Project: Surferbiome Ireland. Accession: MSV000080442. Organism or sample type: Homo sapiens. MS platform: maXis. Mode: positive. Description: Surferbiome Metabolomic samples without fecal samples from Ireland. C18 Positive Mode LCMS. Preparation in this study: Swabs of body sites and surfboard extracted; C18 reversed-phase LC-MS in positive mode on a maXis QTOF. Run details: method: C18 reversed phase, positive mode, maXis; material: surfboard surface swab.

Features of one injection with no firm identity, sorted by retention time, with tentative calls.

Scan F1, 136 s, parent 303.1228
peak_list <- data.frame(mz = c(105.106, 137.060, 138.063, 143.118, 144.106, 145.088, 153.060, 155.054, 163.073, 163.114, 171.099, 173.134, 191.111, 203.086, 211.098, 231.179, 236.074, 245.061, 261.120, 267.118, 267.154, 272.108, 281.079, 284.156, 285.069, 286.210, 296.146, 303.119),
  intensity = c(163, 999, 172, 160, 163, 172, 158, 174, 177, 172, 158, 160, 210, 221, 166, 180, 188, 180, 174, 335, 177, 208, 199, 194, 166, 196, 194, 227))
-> Best ion formula, uncertain: C17H19O5+. Much of the strong signal is not assigned to this ion.

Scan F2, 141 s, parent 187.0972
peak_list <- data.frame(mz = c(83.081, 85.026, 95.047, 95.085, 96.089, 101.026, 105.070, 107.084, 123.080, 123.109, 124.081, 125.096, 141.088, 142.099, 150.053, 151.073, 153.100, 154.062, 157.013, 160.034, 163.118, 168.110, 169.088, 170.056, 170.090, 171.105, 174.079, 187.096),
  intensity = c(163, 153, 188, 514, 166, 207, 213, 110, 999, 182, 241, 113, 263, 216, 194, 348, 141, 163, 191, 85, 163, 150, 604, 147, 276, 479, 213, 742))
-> C9H15O4+; most likely C9H14O4 as [M+H]+. No structure assigned.

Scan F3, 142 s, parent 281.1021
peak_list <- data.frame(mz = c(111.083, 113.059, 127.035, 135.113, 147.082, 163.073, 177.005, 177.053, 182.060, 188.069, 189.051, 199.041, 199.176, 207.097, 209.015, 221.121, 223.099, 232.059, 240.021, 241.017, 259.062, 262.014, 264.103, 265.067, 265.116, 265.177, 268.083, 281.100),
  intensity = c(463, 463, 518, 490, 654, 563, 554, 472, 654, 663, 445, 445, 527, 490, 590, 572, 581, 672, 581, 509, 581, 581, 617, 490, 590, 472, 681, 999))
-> Best ion formula, uncertain: C14H17O6+. This scan alone may not settle the call. Much of the strong signal is not assigned to this ion.

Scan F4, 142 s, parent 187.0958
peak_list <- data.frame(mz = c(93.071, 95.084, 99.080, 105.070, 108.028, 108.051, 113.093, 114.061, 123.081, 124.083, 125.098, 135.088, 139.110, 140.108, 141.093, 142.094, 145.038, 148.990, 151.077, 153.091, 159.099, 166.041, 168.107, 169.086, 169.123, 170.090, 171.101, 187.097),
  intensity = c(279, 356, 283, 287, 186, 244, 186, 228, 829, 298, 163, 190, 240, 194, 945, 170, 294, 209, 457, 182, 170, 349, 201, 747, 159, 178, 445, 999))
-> The ion is C9H15O4+. This scan alone may not settle the call.

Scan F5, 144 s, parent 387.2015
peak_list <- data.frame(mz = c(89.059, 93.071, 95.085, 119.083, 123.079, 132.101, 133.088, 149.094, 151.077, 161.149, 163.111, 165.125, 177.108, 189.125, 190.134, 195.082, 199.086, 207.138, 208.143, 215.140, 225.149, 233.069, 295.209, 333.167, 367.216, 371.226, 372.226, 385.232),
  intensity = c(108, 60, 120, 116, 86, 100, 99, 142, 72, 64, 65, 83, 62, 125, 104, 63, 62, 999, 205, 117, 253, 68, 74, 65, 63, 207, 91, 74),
  ion = c("C4H9O2+", NA, "C7H11+", NA, NA, NA, NA, NA, NA, NA, "C11H15O+", NA, NA, NA, NA, "C14H11O+", NA, "C13H19O2+", NA, NA, "C13H21O3+", NA, NA, NA, NA, NA, NA, NA))
-> C19H31O8+; most likely C19H30O8 as [M+H]+. No structure assigned.
Ranked candidates for C19H30O8 [M+H]+: Macarangioside D, CC(C=CC1C(CO)=CC(=O)CC1(C)C)OC1OC(CO)C(O)C(O)C1O 0.09 | CC(=O)C=CC12OC1(C)CC(OC1OC(CO)C(O)C(O)C1O)CC2(C)C 0.05 | CC1=CC(=O)CC(C)(C)C1=CC(O)C(C)OC1OC(CO)C(O)C(O)C1O 0.05 | other 0.81

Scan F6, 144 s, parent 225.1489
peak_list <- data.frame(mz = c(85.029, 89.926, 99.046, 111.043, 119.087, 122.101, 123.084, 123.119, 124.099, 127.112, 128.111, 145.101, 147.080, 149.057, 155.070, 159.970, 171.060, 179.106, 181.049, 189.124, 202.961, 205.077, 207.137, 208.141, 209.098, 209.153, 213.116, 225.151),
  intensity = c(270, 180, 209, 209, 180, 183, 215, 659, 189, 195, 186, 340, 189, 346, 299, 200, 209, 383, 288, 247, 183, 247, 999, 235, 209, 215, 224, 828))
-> Losses from the precursor: H2O to 207.137, C2H6O to 179.106. By mass alone: 85.029 C4H5O2+.

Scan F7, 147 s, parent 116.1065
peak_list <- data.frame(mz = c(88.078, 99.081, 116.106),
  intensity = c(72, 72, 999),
  ion = c(NA, "C6H11O+", "C6H14NO+ precursor"))
-> The ion is C6H14NO+. This scan alone may not settle the call.

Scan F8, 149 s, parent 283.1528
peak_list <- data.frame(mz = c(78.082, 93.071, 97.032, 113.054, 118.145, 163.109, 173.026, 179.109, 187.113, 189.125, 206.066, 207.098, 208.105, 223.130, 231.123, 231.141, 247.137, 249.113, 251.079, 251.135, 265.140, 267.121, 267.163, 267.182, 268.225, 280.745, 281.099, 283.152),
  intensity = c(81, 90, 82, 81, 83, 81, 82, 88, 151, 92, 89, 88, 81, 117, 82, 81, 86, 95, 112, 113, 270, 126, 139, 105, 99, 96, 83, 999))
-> Best ion formula, uncertain: C15H23O5+. This spectrum alone may not be enough to confirm it.

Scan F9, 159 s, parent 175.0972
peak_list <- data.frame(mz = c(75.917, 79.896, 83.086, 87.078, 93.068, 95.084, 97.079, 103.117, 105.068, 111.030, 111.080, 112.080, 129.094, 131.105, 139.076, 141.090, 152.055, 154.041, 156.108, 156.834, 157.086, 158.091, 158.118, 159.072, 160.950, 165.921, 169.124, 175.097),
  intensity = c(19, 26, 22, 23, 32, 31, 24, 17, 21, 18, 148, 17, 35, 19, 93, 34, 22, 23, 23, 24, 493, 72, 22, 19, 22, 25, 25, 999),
  ion = c(NA, NA, "C6H11+", NA, NA, NA, NA, NA, NA, NA, "C7H11O+", NA, NA, NA, "C8H11O2+", NA, NA, NA, NA, NA, "C8H13O3+", NA, NA, NA, NA, NA, NA, "C8H15O4+ precursor"))
-> C8H15O4+; most likely C8H14O4 as [M+H]+. No structure assigned. This scan alone may not settle the call.
Ranked candidates for C8H14O4 [M+H]+: Suberic acid, O=C(O)CCCCCCC(=O)O 0.14 | other 0.86

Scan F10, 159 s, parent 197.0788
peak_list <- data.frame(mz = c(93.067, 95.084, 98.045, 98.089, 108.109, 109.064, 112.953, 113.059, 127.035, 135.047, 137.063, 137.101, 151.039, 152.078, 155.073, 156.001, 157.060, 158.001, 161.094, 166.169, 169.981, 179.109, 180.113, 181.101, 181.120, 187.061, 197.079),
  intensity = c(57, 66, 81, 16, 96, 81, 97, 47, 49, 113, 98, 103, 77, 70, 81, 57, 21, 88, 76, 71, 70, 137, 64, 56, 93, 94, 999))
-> Best ion formula, uncertain: C8H14NaO4+. This scan alone may not settle the call.

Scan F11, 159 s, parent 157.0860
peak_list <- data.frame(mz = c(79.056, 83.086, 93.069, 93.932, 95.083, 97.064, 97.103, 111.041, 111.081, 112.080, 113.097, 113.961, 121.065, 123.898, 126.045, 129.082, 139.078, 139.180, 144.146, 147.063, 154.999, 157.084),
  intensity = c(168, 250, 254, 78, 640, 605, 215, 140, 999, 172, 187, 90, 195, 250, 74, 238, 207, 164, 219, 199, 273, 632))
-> Losses from the precursor: CH2O2 to 111.081, C2H4O2 to 97.064, CH2O2 + H2O to 93.069, C2H2O3 to 83.086. By mass alone: 113.097 C7H13O+, 111.081 C7H11O+, 93.069 C7H9+, 83.086 C6H11+.

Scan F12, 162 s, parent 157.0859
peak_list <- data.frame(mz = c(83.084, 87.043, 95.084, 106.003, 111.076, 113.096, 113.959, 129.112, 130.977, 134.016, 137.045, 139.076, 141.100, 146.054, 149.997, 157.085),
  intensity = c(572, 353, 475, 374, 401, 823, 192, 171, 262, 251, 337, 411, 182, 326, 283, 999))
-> Best ion formula, uncertain: C8H13O3+.

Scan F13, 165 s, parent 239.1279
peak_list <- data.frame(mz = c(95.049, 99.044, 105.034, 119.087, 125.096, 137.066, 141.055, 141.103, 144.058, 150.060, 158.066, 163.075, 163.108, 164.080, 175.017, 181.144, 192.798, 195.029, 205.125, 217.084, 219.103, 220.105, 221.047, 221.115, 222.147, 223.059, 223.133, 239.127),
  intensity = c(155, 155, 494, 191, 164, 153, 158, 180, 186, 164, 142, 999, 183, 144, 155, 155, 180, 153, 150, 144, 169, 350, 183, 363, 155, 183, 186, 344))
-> C13H19O4+; most likely C13H18O4 as [M+H]+. No structure assigned.

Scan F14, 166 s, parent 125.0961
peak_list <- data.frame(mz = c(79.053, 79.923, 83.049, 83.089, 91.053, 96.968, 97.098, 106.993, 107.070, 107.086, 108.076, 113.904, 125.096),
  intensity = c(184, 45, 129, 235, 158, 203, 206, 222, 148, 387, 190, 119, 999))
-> C8H13O+; most likely C8H12O as [M+H]+. No structure assigned.

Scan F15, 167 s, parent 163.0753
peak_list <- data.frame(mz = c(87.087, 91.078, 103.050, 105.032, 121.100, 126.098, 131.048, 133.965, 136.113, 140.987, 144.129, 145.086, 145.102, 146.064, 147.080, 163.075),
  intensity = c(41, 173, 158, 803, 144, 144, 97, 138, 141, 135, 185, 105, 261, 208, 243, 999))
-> C10H11O2+; most likely C10H10O2 as [M+H]+. No structure assigned.

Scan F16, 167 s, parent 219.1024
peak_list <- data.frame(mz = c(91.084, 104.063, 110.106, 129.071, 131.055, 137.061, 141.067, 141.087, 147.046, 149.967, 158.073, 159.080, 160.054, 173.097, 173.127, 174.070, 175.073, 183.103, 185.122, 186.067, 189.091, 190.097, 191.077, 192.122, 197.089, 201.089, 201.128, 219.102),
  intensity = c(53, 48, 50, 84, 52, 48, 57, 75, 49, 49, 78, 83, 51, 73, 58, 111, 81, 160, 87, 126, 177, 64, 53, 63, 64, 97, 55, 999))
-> The ion is C13H15O3+.

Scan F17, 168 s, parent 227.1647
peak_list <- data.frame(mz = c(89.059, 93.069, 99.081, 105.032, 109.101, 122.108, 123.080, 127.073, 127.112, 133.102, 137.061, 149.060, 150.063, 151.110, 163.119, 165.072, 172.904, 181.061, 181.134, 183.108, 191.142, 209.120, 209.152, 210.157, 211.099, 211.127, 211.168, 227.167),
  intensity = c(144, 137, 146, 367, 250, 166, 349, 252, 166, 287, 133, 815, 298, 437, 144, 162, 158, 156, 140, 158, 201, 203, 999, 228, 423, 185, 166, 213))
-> The ion is C13H23O3+. This scan alone may not settle the call. Much of the strong signal is not assigned to this ion.

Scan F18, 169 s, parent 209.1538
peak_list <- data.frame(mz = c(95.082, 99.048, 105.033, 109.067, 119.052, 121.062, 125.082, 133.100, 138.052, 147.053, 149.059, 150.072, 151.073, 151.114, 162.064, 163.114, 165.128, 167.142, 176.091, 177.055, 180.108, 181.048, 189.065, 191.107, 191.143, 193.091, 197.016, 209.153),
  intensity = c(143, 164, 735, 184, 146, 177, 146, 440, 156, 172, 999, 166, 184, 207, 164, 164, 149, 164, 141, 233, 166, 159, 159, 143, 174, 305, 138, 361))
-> The ion is C13H21O2+. Much of the strong signal is not assigned to this ion.

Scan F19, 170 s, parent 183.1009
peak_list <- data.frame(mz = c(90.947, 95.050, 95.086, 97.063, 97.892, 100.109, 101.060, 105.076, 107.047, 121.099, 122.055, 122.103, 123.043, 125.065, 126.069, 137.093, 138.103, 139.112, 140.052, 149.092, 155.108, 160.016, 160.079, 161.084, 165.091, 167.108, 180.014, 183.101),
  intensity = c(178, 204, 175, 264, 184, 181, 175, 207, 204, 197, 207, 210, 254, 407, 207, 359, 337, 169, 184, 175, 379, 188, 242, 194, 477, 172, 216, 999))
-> Best ion formula, uncertain: C10H15O3+. This scan alone may not settle the call.
